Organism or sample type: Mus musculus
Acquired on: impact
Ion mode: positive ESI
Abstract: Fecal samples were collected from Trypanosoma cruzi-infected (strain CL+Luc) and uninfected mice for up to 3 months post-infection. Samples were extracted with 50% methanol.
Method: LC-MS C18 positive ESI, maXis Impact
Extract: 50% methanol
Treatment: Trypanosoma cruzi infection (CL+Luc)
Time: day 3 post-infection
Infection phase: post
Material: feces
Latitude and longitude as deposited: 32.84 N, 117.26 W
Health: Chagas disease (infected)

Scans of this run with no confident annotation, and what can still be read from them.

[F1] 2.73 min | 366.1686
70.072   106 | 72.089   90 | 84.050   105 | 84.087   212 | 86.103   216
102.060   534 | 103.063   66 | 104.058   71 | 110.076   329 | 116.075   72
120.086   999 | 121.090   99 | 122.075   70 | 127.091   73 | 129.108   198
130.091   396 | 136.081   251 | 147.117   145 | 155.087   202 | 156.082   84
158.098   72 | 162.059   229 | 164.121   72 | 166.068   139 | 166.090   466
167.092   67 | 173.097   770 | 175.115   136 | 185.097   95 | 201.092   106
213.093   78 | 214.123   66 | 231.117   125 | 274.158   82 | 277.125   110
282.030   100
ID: Ion formula probably C17H24N3O6+. A better scan would help confirm this. Much of the strong signal is not assigned to this ion.

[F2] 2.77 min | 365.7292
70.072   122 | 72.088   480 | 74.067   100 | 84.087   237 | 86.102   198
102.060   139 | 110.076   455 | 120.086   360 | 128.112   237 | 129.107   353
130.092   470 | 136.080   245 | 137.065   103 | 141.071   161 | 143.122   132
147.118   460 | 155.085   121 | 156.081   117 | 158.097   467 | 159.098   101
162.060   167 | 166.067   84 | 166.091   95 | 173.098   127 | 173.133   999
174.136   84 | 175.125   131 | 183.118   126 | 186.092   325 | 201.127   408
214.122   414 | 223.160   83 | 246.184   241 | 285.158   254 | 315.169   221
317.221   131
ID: Low-mass fragments fit 158.097 C11H12N+, 141.071 C11H9+.

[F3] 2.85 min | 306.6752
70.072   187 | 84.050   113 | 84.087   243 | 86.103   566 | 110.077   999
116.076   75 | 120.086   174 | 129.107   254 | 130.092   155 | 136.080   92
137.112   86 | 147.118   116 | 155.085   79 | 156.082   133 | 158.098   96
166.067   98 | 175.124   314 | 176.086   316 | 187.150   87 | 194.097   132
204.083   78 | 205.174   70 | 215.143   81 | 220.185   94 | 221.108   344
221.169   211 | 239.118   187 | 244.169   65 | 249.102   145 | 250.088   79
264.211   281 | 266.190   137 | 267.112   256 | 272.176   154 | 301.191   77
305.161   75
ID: No annotation.

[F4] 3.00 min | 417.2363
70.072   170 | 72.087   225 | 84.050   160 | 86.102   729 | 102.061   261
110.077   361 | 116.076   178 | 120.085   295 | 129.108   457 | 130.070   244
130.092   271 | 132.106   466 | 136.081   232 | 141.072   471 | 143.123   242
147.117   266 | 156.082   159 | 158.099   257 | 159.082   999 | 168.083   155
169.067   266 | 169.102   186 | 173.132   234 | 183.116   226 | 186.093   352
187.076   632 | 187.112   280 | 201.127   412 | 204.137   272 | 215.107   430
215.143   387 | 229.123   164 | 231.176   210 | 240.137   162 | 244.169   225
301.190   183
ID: Low-mass fragments fit 169.102 C13H13+, 156.082 C11H10N+.

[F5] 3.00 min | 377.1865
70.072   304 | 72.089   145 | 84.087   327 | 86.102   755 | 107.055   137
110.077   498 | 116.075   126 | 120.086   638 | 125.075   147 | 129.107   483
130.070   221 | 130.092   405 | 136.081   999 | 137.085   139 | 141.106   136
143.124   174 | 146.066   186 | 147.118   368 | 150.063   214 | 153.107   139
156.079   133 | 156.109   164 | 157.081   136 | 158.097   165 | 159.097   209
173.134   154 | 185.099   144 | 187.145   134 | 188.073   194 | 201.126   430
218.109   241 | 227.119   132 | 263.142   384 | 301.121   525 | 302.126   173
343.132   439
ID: Ion formula probably C18H25N4O5+. A better scan would help confirm this. Much of the strong signal is not assigned to this ion.

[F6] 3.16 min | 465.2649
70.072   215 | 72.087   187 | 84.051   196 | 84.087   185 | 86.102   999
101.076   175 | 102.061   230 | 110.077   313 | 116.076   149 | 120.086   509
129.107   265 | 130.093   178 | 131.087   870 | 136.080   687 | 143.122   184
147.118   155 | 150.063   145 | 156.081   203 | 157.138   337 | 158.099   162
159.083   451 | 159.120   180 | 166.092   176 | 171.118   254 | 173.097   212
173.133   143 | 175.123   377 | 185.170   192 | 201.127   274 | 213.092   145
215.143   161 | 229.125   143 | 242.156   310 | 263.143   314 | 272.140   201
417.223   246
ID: Low-mass fragments fit 171.118 C13H15+, 147.118 C11H15+, 131.087 C10H11+.

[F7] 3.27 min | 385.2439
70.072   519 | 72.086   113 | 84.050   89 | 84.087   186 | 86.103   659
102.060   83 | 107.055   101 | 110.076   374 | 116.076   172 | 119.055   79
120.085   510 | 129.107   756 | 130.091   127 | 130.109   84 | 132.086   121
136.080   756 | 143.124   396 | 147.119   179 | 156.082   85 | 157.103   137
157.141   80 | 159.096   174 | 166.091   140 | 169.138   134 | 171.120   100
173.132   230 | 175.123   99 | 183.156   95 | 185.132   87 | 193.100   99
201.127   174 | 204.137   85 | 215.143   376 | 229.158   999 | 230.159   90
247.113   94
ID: Ion C18H33N4O5+, likely [M+H]+ of C18H32N4O5; structure open. Much of the strong signal is not assigned to this ion.

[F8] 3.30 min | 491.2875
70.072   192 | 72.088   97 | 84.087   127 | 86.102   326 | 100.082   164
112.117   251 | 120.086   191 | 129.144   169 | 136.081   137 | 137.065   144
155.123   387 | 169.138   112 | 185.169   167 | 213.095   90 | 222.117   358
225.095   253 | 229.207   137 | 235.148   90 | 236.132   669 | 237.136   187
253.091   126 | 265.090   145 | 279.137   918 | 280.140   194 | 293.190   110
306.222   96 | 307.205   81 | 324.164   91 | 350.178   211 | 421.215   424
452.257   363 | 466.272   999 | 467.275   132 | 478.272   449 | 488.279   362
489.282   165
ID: The ion is C25H39N4O6+. A better scan would help confirm this. Much of the strong signal is not assigned to this ion.
